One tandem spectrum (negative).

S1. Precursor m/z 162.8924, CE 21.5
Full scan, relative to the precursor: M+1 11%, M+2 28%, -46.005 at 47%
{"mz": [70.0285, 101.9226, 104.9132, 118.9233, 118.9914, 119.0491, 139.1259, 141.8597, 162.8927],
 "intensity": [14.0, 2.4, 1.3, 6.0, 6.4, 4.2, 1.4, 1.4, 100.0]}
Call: Reads as inorganic or metal-containing ion. A better scan would help confirm this. Observed at 21.9 min.

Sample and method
Organism or sample type: Solanum lycopersicum
Instrument: Thermo Q Exactive Plus Orbitrap
Method: C30 reversed phase, negative mode
Strain: Moneymaker
Material: roots
Treatment: control (no waterlogging)
Extract: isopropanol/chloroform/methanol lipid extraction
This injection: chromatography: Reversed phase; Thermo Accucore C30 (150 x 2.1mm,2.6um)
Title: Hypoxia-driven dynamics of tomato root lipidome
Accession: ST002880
